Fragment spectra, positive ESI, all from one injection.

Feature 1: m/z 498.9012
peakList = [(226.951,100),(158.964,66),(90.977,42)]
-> Probably not a sample metabolite as such: salt cluster ion, C7H3O10F6Na6+. RT 1.8 min.

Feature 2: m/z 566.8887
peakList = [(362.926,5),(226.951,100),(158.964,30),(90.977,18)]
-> Likely inorganic or metal-containing ion. RT 1.8 min.

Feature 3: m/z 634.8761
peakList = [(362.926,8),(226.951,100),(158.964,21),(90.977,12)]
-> Likely inorganic or metal-containing ion. RT 1.8 min.

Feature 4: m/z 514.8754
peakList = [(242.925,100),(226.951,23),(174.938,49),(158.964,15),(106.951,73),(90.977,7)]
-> Likely inorganic or metal-containing ion. RT 1.8 min.

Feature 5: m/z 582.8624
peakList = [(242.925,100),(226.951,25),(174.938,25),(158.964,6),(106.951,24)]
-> Likely inorganic or metal-containing ion. RT 1.8 min.

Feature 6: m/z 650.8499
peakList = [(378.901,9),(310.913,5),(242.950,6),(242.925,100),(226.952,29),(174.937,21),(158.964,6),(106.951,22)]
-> Likely inorganic or metal-containing ion. RT 1.8 min.

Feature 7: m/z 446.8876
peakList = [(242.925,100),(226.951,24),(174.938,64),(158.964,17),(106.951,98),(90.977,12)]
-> Likely inorganic or metal-containing ion. RT 1.8 min.

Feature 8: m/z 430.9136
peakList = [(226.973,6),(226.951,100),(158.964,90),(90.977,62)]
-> Likely inorganic or metal-containing ion. RT 1.8 min.

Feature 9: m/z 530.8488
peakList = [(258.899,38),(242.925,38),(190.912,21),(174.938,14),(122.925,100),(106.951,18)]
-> Likely inorganic or metal-containing ion. RT 1.8 min.

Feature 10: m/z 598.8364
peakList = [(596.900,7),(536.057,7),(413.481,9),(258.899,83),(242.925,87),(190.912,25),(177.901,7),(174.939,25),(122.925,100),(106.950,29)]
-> Likely inorganic or metal-containing ion. RT 1.8 min.

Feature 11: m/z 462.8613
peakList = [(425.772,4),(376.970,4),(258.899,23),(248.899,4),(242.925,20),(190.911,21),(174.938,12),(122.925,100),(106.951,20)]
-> Likely inorganic or metal-containing ion. RT 1.8 min.

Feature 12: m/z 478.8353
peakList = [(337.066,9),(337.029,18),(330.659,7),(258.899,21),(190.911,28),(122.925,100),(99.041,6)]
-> Likely inorganic or metal-containing ion. RT 1.8 min.

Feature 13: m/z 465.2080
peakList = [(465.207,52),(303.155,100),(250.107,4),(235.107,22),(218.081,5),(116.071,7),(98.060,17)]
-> [M+H]+ of C19H32N2O11; a weak lead is COC1=C(NC(CCC(N)=O)COC2OC(CO)C(O)C(O)C2O)CC(O)(CO)CC1=O or something close to it. RT 1.9 min.
Possible structures for C19H32N2O11 [M+H]+ (probability): COC1=C(NC(CCC(N)=O)COC2OC(CO)C(O)C(O)C2O)CC(O)(CO)CC1=O, p=0.38; COC1=C(NC(CCC(N)=O)COC2C(CO)OC(O)C(O)C2O)CC(O)(CO)CC1=O, p=0.18; COC1=C(NC(CO)CCC(N)=O)CC(CO)(OC2C(CO)OC(O)C(O)C2O)CC1=O, p=0.03; something else, p=0.41
Peak formulas, by exact mass: 465.207 precursor; 303.155 C13H23N2O6+; 250.107 C13H16NO4+; 235.107 C12H15N2O3+; 218.081 C12H12NO3+; 116.071 C5H10NO2+; 98.060 C5H8NO+

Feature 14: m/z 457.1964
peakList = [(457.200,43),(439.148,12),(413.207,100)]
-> Ion C24H29N2O7+, likely [M+H]+ of C24H28N2O7; structure open. A better scan would help confirm this. RT 3.3 min.
Peak formulas, by exact mass: 457.200 precursor; 413.207 C23H29N2O5+ (CO2 lost)

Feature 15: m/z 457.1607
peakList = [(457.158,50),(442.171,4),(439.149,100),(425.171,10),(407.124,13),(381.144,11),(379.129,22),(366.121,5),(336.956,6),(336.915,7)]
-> Ion C23H25N2O8+, likely [M+H]+ of C23H24N2O8; structure open. RT 3.6 min.
Peak formulas, by exact mass: 457.158 precursor; 439.149 C23H23N2O7+ (H2O lost); 407.124 C22H19N2O6+ (CH6O2 lost); 381.144 C21H21N2O5+ (C2H4O3 lost); 379.129 C21H19N2O5+ (C2H6O3 lost)

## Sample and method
Sample origin: Ochrosia elliptica
Instrument: Orbitrap Fusion
Study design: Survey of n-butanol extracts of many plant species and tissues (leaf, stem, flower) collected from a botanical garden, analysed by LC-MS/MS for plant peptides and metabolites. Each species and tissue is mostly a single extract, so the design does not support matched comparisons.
Setting: botanical garden, adult live plants
Material: stem
Project: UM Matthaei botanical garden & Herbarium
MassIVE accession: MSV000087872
